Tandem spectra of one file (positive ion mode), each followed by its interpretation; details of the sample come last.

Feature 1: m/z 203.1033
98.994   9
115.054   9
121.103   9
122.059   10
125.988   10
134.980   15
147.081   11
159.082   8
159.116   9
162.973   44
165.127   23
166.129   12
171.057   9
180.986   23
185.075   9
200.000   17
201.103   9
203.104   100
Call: Tentative composition C11H16NaO2+. This ion alone may not settle the call. Some main peaks are unassigned, so the spectrum may be mixed. Elutes at 3.2 min.

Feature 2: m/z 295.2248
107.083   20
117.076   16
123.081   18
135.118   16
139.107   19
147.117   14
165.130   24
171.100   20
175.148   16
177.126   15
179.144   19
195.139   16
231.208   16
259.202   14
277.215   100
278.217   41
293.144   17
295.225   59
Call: Tentative composition C18H31O3+. (p = 0.85). Elutes at 5.9 min.
Peak formulas, by exact mass: 295.225 = precursor; 277.215 = C18H29O2+ loss of H2O; 231.208 = C17H27+ loss of CH2O2 + H2O; 195.139 = C12H19O2+; 179.144 = C12H19O+; 177.126 = C12H17O+; 175.148 = C13H19+; 171.100 = C9H15O3+; 147.117 = C11H15+; 135.118 = C10H15+; 123.081 = C8H11O+

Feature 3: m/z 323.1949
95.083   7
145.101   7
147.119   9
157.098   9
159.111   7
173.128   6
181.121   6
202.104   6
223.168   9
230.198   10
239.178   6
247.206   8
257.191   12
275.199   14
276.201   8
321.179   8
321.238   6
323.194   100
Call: Tentative composition C17H27N2O4+. This spectrum alone may not be enough to confirm it. Elutes at 7.6 min.

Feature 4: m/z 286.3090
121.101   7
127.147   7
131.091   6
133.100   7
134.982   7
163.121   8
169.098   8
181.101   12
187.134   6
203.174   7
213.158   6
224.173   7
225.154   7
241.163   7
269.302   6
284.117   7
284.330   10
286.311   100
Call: Tentative composition C18H40NO+. This scan alone may not settle the call. Elutes at 7.3 min.

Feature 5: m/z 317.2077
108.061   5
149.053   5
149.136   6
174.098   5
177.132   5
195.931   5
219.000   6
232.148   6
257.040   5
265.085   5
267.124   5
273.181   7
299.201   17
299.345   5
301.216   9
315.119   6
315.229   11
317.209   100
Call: Tentative composition C18H30NaO3+. This ion alone may not settle the call. Elutes at 4.7 min.

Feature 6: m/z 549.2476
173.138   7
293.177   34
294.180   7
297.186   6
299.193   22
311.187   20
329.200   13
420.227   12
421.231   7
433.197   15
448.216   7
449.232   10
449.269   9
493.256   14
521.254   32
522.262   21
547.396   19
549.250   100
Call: Tentative composition C33H33N4O4+. This ion alone may not settle the call. (p = 0.69). Elutes at 7.9 min.
Peak formulas, by exact mass: 549.250 = precursor; 521.254 = C32H33N4O3+ loss of CO; 493.256 = C31H33N4O2+ loss of C2O2; 449.269 = C30H33N4+ loss of C3O4; 449.232 = C29H29N4O+; 421.231 = C29H29N2O+; 311.187 = C18H23N4O+; 297.186 = C20H25O2+; 173.138 = C7H17N4O+

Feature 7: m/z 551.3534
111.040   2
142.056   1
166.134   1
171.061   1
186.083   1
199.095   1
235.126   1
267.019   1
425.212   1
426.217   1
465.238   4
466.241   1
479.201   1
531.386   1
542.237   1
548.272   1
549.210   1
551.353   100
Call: Tentative composition C29H52NaO8+. This ion alone may not settle the call. Elutes at 6.4 min.

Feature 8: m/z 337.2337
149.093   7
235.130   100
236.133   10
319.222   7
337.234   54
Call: A weak lead: FA 18:1;O2, C18H34O4, [M+Na]+. (p = 0.56). Elutes at 6.4 min.
Peak formulas, by exact mass: 337.234 = precursor; 319.222 = C18H32NaO3+ loss of H2O; 235.130 = C12H20NaO3+; 149.093 = C8H14NaO+

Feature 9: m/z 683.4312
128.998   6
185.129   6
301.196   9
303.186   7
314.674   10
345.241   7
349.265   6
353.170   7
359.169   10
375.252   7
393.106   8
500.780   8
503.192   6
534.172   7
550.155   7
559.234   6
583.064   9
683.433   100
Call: Tentative composition C35H64NaO11+. This ion alone may not settle the call. Elutes at 6.2 min.

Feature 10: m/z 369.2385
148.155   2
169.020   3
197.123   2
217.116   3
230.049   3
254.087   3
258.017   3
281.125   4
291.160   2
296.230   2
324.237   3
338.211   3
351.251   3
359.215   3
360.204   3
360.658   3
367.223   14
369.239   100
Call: Tentative composition C22H34NaO3+. This ion alone may not settle the call. Elutes at 7.3 min.

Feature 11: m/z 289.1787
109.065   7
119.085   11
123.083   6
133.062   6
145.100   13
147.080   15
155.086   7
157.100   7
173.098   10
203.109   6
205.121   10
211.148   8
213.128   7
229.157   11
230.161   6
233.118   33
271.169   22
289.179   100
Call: Tentative composition C18H25O3+. (p = 0.74). Elutes at 2.9 min.
Peak formulas, by exact mass: 289.179 = precursor; 271.169 = C18H23O2+ loss of H2O; 233.118 = C14H17O3+ loss of C4H8; 229.157 = C16H21O+ loss of C2H4O2; 213.128 = C15H17O+ loss of C3H8O2; 211.148 = C16H19+ loss of C2H6O3; 205.121 = C13H17O2+ loss of C5H8O; 173.098 = C12H13O+; 157.100 = C12H13+; 155.086 = C12H11+; 147.080 = C10H11O+; 145.100 = C11H13+; 119.085 = C9H11+; 109.065 = C7H9O+

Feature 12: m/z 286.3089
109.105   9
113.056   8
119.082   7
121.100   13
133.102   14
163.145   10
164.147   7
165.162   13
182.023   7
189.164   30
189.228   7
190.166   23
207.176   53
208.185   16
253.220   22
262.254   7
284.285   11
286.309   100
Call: Tentative composition C18H40NO+. This scan alone may not settle the call. Some main peaks are unassigned, so the spectrum may be mixed. Elutes at 8.3 min.

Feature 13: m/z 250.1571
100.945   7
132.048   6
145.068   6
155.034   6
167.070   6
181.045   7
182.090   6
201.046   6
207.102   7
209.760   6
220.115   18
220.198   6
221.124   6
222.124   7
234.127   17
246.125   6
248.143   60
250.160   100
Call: Tentative composition C18H20N+. This scan alone may not settle the call. Elutes at 3.0 min.

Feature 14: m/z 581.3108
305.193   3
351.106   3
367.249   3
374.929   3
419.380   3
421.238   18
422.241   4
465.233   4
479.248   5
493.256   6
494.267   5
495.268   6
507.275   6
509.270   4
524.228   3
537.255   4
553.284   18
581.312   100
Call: Likely formula C35H40N4O4 ([M+H]+, ion C35H41N4O4+). This scan alone may not settle the call. (p = 0.76). Elutes at 7.3 min.
Peak formulas, by exact mass: 581.312 = precursor; 553.284 = C33H37N4O4+ loss of C2H4; 537.255 = C32H33N4O4+ loss of C3H8; 507.275 = C32H35N4O2+ loss of C3H6O2; 495.268 = C32H35N2O3+ loss of C3H6N2O; 494.267 = C33H36NO3+ loss of C2H5N3O; 493.256 = C31H33N4O2+ loss of C4H8O2; 479.248 = C30H31N4O2+; 367.249 = C22H31N4O+; 351.106 = C18H15N4O4+; 305.193 = C22H25O+

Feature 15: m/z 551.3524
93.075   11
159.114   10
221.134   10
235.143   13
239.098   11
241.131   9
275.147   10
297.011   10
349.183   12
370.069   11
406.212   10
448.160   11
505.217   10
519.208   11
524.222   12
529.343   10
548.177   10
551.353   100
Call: Tentative composition C29H52NaO8+. This ion alone may not settle the call. Elutes at 6.3 min.

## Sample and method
Organism: Cyanobacteria
Acquired on: maXis
Preparation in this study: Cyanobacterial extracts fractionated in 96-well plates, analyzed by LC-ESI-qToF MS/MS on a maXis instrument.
This injection: method: LC-ESI-qToF MS/MS, maXis
Study: Cyanobacteria
Accession: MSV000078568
